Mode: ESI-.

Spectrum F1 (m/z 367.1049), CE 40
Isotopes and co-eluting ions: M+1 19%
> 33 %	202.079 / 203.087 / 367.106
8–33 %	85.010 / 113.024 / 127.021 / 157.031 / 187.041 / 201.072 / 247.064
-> Precursor loses C6H12O6 to 187.041. Observed at 209 s.

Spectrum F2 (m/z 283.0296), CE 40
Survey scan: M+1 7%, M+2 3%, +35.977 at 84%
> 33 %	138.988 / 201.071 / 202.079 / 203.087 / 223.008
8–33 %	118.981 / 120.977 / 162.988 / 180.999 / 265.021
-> Precursor loses C2H4O2 to 223.008, C6H10O5 to 120.977. Observed at 209 s.

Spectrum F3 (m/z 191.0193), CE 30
> 33 %	60.045 / 87.009 [C3H3O3- (loss of C3H4O4)] / 111.009 [C5H3O3- (loss of CH4O4)] / 154.916 / 191.020 [C6H7O7- precursor]
-> Likely Citric acid, O=C(O)CC(O)(CC(=O)O)C(=O)O or a close isomer (C6H8O7, [M-H]-). Observed at 209 s.
Candidates for C6H8O7 [M-H]-, with the chance of each: Citric acid, O=C(O)CC(O)(CC(=O)O)C(=O)O: 48% | 2-(dioxiran-3-ylmethyl)-2-hydroxybutanedioic acid, O=C(O)CC(O)(CC1OO1)C(=O)O: 3% | none of these: 49%

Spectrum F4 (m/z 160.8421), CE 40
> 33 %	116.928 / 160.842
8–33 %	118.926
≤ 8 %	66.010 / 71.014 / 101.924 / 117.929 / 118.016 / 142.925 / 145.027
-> No annotation. Observed at 210 s.

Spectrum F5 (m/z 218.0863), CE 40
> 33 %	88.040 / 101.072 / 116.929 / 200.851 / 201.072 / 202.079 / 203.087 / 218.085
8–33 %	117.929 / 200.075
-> Ion formula C8H13N2O5-; adduct and structure open. The selected precursor is its M+1 isotope peak. The spectrum may be mixed. Observed at 210 s.

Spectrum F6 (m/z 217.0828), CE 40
> 33 %	84.046 [C4H6NO- (loss of C4H7NO4)] / 101.072 [C4H9N2O- (loss of C4H4O4)] / 116.929 / 128.036 [C5H6NO3- (loss of C3H7NO2)] / 199.073 [C8H11N2O4- (loss of H2O)] / 199.851 / 217.084 [C8H13N2O5- precursor]
8–33 %	127.051 [C5H7N2O2- (loss of C3H6O3)] / 155.083 [C7H11N2O2- (loss of CH2O3)] / 202.079
-> Ion C8H13N2O5-, likely [M-H]- of C8H14N2O5; structure open. Likely class: Carboxylic acids and derivatives. The spectrum may be mixed. Observed at 211 s.
Candidates for C8H14N2O5 [M-H]-, with the chance of each: Alanine glutamate, CC(N)C(=O)NC(CCC(=O)O)C(=O)O: 27% | N-lactoylglutamine, CC(O)C(=O)NC(CCC(N)=O)C(=O)O: 12% | r-glutamyl alanine, CC(NC(=O)C(N)CCC(=O)O)C(=O)O: 8% | 5-amino-2-[[(1R)-1-carboxyethyl]amino]-5-oxopentanoic acid, CC(NC(CCC(N)=O)C(=O)O)C(=O)O: 4% | CC(NC(=O)CCC(N)C(=O)O)C(=O)O: 3% | none of these: 46%

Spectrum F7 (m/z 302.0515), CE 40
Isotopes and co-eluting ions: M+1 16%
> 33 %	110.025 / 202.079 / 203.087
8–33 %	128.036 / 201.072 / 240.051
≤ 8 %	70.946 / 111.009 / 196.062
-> Unassigned. Observed at 211 s.

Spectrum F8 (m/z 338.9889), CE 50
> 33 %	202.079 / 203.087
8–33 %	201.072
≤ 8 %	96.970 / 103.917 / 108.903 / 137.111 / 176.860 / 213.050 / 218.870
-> Ion formula probably C6H13O12P2-. Much of the strong signal is not assigned to this ion. Observed at 212 s.

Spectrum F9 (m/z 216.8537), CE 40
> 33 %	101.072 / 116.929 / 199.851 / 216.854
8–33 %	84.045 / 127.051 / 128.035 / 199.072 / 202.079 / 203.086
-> No confident match or formula. The spectrum may be mixed. Observed at 212 s.

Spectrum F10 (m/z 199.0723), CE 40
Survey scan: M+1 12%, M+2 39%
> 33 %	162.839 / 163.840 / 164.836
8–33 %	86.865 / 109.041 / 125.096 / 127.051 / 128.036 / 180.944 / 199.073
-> Ion formula C8H11N2O4-; adduct and structure open. Another ion of the same compound would help confirm this. Much of the strong signal is not assigned to this ion. Observed at 212 s.

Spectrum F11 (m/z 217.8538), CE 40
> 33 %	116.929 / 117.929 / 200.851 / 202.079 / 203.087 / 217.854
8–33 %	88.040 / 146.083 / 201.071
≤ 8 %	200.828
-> Unknown. Observed at 212 s.

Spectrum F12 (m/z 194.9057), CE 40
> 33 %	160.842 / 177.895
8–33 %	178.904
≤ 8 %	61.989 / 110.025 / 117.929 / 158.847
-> Likely inorganic or metal-containing ion. Observed at 213 s.

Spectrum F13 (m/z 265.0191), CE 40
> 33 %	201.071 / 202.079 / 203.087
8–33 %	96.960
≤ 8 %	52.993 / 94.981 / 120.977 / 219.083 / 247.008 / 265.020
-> Reads as calcium adduct ion (CaC11H12NO2Cl-). Observed at 213 s.

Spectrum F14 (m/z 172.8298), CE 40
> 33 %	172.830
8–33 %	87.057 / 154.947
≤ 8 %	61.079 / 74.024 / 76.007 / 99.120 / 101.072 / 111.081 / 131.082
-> No annotation. Observed at 213 s.

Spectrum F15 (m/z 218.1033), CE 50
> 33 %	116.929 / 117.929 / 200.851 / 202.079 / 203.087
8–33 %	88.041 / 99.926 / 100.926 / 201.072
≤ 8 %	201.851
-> Ion C9H16NO5-, likely [M-H]- of C9H17NO5; structure open. Much of the strong signal is not assigned to this ion. The spectrum may be mixed. Observed at 214 s.

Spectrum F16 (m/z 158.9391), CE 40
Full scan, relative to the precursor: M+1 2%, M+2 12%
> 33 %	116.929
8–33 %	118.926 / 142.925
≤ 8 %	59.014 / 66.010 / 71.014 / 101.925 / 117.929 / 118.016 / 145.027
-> Likely inorganic or metal-containing ion. Observed at 214 s.

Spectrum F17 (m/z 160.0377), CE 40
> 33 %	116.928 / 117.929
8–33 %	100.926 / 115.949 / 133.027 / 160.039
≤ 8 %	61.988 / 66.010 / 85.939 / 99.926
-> Ion formula probably C5H2N7-. Much of the strong signal is not assigned to this ion. The spectrum may be mixed. Observed at 215 s.

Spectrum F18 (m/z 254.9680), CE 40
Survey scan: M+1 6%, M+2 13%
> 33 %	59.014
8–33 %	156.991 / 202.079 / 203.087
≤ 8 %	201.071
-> Reads as salt cluster ion (C4H9O8PK-). Observed at 216 s.

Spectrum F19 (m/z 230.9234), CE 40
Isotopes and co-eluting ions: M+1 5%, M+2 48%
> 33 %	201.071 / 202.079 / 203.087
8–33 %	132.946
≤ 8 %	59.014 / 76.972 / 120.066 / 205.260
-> Precursor loses H3PO4 to 132.946. Observed at 216 s.

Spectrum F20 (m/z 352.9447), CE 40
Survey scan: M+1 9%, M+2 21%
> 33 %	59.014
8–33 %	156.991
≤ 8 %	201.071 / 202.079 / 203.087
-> Reads as salt cluster ion (C6H12O10PK2-). Observed at 216 s.

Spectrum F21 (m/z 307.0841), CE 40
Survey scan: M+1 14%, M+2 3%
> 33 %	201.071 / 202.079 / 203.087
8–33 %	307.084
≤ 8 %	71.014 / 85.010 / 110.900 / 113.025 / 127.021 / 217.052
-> Ranked ion formulas (unconfirmed): C13H12FN4O4- 0.28. Observed at 219 s.

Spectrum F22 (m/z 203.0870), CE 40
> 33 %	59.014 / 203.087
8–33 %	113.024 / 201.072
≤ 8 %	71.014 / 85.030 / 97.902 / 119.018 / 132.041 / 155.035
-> Not annotated. The spectrum may be mixed. Observed at 219 s.

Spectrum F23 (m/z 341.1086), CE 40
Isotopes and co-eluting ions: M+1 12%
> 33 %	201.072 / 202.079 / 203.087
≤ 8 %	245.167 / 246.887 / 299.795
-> Ranked ion formulas (unconfirmed): C15H22N2O3PS- 0.11. Observed at 219 s.

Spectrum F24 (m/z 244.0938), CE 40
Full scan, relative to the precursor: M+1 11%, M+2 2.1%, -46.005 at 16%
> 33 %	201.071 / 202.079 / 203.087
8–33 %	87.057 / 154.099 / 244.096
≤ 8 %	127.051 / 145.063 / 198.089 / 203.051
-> No confident match or formula. Observed at 220 s.

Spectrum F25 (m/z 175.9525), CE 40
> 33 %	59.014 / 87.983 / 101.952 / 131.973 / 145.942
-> Likely inorganic or metal-containing ion. The spectrum may be mixed. Observed at 220 s.

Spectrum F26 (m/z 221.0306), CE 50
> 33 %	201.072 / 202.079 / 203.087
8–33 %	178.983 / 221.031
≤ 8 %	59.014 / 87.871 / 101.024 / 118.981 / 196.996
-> No confident match or formula. The spectrum may be mixed. Observed at 221 s.

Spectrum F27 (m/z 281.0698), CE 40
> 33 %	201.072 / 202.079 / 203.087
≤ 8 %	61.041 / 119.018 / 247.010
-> Ranked ion formulas (unconfirmed): C12H14N2O4P- 0.31. The spectrum may be mixed. Observed at 222 s.

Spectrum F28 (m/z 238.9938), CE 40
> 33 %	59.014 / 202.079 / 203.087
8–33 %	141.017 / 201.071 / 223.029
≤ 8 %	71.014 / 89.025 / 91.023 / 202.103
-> Reads as salt cluster ion (C4H9O8PNa-). The spectrum may be mixed. Observed at 222 s.

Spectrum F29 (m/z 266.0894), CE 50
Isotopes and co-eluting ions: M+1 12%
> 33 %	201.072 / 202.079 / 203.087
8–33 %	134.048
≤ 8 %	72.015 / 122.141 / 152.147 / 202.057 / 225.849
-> Ion formula probably C10H12N5O4-. Much of the strong signal is not assigned to this ion. Observed at 223 s.

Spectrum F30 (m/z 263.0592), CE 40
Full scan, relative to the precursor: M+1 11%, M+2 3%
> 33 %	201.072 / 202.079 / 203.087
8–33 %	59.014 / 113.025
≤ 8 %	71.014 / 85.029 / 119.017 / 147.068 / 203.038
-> No confident match or formula. Observed at 223 s.

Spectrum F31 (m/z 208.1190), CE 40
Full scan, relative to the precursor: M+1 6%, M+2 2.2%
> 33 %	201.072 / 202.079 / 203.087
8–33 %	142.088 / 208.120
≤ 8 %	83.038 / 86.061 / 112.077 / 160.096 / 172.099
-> Ion formula probably C8H18NO5-. Much of the strong signal is not assigned to this ion. Observed at 224 s.

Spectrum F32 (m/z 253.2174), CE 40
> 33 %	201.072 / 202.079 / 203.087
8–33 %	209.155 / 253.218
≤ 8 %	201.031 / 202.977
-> Ion C16H29O2-, likely [M-H]- of C16H30O2; structure open. Much of the strong signal is not assigned to this ion. The spectrum may be mixed. Observed at 224 s.

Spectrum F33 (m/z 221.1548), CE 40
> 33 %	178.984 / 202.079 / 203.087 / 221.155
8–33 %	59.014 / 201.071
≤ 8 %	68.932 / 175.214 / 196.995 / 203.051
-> Ion formula probably C14H21O2-. Much of the strong signal is not assigned to this ion. The spectrum may be mixed. Observed at 225 s.

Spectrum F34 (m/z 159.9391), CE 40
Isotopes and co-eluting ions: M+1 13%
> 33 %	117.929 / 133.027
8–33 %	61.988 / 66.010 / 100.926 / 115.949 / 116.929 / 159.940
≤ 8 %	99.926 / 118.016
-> Likely inorganic or metal-containing ion. Observed at 226 s.

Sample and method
Mass spectrometer: Thermo Orbitrap Exploris 120
This injection: run type: pooled QC; material: Colon; chromatography: HILIC; Atlantis Premier BEH Z-HILIC Column (2.1 × 100 mm, 1.7 μm)
Study: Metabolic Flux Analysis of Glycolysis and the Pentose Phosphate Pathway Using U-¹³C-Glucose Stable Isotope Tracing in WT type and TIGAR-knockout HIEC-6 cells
